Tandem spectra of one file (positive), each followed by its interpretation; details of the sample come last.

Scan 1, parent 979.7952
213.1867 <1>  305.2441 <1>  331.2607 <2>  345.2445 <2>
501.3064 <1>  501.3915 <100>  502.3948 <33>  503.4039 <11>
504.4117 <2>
Best ion formula, uncertain: C60H108NaO8+. Estimated probability 0.75. Eluted at 6.7 min.
Assigned peaks: 503.4039 C30H56NaO4+

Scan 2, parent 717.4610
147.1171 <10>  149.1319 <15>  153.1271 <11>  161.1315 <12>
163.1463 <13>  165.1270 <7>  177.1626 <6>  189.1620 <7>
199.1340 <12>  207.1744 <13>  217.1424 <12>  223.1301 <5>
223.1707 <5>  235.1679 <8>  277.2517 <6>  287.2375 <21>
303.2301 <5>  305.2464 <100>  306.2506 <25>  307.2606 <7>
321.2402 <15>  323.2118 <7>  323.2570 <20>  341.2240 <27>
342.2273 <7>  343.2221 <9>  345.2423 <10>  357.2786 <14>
By mass alone: 165.1270 C11H17O+, 153.1271 C10H17O+, 147.1171 C11H15+. No formula scored well. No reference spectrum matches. Eluted at 6.4 min.

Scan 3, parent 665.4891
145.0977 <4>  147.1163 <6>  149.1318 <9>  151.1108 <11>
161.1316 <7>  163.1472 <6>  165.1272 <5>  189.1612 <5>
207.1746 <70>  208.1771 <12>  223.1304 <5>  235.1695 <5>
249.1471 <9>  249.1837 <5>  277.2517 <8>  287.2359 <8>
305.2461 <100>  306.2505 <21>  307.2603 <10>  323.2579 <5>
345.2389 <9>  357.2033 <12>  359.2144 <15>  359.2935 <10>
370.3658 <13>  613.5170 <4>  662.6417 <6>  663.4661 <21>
By mass alone: 147.1163 C11H15+. No formula scored well. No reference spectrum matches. Eluted at 6.8 min.

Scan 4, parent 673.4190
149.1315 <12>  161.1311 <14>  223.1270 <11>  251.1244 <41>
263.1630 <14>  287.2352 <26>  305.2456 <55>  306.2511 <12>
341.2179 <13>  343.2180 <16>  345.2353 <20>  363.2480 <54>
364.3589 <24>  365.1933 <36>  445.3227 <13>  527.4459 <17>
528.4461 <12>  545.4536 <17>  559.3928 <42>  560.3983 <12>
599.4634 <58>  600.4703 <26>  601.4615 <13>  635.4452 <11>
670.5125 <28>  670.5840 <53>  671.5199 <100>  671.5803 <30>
No formula scored well. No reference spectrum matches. Eluted at 6.7 min.

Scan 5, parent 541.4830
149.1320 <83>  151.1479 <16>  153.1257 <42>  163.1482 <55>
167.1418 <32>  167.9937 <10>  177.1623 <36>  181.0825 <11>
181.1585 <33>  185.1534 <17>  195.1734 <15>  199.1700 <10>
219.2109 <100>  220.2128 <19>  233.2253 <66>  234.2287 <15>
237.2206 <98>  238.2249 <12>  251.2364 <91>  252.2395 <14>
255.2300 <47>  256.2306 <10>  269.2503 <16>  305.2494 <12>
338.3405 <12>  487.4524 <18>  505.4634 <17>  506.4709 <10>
Candidate ion formulas, none certain: C33H65O5+ (59% of fragment height). Top candidate: [M+H]+ of C33H64O5. Under C33H65O5+: peaks explained: 251.2364 C17H31O+, 237.2206 C16H29O+, 233.2253 C17H29+, 219.2109 C16H27+, 195.1734 C13H23O+, 185.1534 C11H21O2+, 181.1585 C12H21O+, 167.1418 C11H19O+, 151.1479 C11H19+. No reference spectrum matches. Eluted at 6.8 min.

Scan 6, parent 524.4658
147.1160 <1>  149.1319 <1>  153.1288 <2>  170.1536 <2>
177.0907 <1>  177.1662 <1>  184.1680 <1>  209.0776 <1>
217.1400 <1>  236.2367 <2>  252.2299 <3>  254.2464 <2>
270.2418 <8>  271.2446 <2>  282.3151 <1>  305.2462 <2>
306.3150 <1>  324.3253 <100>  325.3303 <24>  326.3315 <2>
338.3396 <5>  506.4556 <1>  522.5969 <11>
Candidate ion formulas, none certain: C32H62NO4+ (59% of fragment height). Top candidate: [M+H]+ of C32H61NO4. Under C32H62NO4+: assigned ions: 338.3396 C22H44NO+, 324.3253 C21H42NO+, 270.2418 C16H32NO2+. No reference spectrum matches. Eluted at 6.4 min.

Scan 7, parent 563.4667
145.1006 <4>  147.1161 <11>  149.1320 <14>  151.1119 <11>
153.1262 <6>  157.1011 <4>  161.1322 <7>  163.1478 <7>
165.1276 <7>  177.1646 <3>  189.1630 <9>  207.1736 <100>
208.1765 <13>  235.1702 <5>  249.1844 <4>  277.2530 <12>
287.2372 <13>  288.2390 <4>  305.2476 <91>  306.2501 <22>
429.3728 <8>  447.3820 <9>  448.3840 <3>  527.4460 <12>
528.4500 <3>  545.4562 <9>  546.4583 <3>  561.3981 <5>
Likely formula C35H62O5 ([M+H]+, ion C35H63O5+). A better scan would help confirm this. Estimated probability 0.78. Eluted at 6.3 min.
Assigned peaks: 147.1161 C11H15+ | 151.1119 C10H15O+ | 153.1262 C10H17O+ | 165.1276 C11H17O+ | 189.1630 C14H21+ | 207.1736 C14H23O+ | 277.2530 C19H33O+ | 287.2372 C20H31O+ | 429.3728 C29H49O2+ | 447.3820 C29H51O3+ | 527.4460 C35H59O3+ (loss of 2 H2O) | 545.4562 C35H61O4+ (loss of H2O)

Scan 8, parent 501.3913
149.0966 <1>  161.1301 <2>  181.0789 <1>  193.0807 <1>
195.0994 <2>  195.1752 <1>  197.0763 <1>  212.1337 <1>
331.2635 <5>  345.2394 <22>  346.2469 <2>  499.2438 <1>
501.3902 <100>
By mass alone: 149.0966 C10H13O+. Candidate ion formulas, none certain: C30H54NaO4+ (64% of fragment height). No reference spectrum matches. Eluted at 6.7 min.

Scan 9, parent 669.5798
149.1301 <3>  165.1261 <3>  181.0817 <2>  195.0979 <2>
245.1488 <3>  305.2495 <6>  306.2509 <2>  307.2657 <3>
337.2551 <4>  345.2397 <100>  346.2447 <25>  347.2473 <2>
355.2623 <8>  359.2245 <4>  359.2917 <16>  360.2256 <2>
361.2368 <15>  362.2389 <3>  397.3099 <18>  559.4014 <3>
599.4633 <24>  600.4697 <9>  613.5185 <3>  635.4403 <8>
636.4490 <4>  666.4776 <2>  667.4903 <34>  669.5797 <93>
Best ion formula, uncertain: C42H78NaO4+. Another ion of the same compound would help confirm this. Eluted at 6.7 min.

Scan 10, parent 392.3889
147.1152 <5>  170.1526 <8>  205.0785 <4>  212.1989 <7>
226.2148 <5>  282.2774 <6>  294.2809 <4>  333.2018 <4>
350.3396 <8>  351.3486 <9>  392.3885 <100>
Tentatively the lipid FA 22:2 amide of isobutylamine (C26H49NO, [M+H]+). Eluted at 6.4 min.

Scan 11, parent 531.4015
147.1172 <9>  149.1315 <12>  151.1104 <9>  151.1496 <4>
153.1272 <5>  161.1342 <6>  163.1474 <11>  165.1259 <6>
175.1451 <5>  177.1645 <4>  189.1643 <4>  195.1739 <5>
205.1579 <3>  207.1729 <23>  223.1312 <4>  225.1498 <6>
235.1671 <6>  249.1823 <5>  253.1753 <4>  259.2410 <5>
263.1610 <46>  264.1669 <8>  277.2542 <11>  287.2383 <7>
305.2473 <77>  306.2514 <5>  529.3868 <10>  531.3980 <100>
By mass alone: 153.1272 C10H17O+, 147.1172 C11H15+. No formula scored well. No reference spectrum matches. Eluted at 6.2 min.

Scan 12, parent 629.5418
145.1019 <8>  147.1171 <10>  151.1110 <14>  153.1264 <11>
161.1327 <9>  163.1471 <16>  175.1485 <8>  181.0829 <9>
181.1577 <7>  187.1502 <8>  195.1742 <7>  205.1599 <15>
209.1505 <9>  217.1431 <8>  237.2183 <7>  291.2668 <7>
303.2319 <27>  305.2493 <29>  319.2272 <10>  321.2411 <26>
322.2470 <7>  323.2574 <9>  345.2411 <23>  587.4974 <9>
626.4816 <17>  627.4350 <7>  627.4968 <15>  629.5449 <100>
By mass alone: 147.1171 C11H15+. No formula scored well. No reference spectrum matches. Eluted at 6.6 min.

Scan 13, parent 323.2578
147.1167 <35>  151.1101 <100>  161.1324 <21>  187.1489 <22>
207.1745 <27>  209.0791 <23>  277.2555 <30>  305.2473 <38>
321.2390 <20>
The ion is C20H35O3+. Eluted at 6.2 min.

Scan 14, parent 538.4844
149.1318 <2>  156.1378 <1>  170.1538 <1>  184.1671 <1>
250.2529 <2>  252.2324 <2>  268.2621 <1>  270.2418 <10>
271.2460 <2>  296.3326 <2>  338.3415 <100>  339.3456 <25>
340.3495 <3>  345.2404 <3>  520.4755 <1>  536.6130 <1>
Best ion formula, uncertain: C33H64NO4+. Estimated probability 0.61. Eluted at 6.7 min.
Assigned peaks: 270.2418 C16H32NO2+ | 338.3415 C22H44NO+

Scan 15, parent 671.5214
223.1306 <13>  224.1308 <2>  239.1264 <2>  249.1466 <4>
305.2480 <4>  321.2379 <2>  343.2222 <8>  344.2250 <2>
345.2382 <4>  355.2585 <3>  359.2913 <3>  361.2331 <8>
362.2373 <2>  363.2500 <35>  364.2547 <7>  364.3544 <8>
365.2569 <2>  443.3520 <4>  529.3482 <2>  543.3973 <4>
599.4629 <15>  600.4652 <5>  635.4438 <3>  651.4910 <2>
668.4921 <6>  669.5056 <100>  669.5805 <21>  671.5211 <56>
Best ion formula, uncertain: C40H72NaO6+. Eluted at 6.5 min.

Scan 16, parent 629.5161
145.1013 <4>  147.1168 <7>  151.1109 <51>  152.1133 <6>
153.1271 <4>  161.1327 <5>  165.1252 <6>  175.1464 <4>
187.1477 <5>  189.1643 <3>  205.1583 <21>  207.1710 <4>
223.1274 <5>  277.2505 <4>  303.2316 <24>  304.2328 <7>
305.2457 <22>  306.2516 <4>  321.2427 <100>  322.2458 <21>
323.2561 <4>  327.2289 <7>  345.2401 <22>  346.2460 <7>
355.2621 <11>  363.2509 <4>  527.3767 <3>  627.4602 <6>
Best ion formula, uncertain: C40H69O5+. Estimated probability 0.57. Eluted at 6.6 min.
Assigned peaks: 147.1168 C11H15+ | 151.1109 C10H15O+ | 187.1477 C14H19+ | 205.1583 C14H21O+ | 303.2316 C20H31O2+ | 321.2427 C20H33O3+ | 323.2561 C20H35O3+ | 355.2621 C24H35O2+

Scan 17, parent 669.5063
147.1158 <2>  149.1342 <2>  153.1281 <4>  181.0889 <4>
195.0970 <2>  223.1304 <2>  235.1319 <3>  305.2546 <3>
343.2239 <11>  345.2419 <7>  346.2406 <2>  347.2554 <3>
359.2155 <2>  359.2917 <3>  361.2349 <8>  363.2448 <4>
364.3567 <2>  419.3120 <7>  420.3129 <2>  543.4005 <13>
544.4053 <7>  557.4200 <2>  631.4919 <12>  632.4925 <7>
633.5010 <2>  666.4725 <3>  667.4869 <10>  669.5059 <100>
Best ion formula, uncertain: C40H70NaO6+. Estimated probability 0.57. Eluted at 6.5 min.
Assigned peaks: 147.1158 C11H15+ | 153.1281 C10H17O+ | 223.1304 C11H20NaO3+ | 235.1319 C14H19O3+ | 343.2239 C20H32NaO3+ | 345.2419 C22H33O3+ | 347.2554 C20H36NaO3+ | 359.2917 C22H40NaO2+ | 419.3120 C24H44NaO4+ | 543.4005 C32H56NaO5+ | 557.4200 C35H57O5+ | 669.5059 precursor

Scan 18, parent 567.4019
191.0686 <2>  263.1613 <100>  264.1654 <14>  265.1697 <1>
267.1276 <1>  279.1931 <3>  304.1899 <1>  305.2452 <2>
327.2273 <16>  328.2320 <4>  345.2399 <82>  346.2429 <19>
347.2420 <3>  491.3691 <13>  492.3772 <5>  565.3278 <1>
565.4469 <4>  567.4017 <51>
Best ion formula, uncertain: C34H56NaO5+. Estimated probability 0.64. Eluted at 6.7 min.
Assigned peaks: 263.1613 C14H24NaO3+ | 327.2273 C20H32NaO2+ | 345.2399 C20H34NaO3+ | 491.3691 C28H52NaO5+ (loss of C6H4) | 567.4017 precursor

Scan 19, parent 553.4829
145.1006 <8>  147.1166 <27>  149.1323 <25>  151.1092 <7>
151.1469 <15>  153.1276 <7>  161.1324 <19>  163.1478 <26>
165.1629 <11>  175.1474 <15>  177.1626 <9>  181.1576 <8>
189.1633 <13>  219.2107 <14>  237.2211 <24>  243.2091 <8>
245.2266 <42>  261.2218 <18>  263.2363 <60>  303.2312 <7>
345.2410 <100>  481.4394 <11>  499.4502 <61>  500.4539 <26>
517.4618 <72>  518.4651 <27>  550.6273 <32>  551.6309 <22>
Likely formula C34H64O5 ([M+H]+, ion C34H65O5+). Estimated probability 0.88. Eluted at 6.2 min.
Assigned peaks: 145.1006 C11H13+ | 147.1166 C11H15+ | 151.1469 C11H19+ | 153.1276 C10H17O+ | 165.1629 C12H21+ | 175.1474 C13H19+ | 177.1626 C13H21+ | 181.1576 C12H21O+ | 189.1633 C14H21+ | 219.2107 C16H27+ | 237.2211 C16H29O+ | 243.2091 C18H27+ | 245.2266 C18H29+ | 261.2218 C18H29O+ | 263.2363 C18H31O+ | 303.2312 C20H31O2+ | 481.4394 C34H57O+ (loss of H8O4) | 499.4502 C34H59O2+ (loss of 3 H2O) | 517.4618 C34H61O3+ (loss of 2 H2O)

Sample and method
Acquired on: maXis
Preparation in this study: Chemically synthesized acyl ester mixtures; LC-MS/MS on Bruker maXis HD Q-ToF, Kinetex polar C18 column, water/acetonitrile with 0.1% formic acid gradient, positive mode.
Run details: material: synthetic acyl ester mixture with fatty acid C20:2; run type: standard; method: LC-MS/MS, maXis Q-ToF, positive mode
Study: Synthetic mixtures of acyl esters
Tags: acyl esters, lipid
Repository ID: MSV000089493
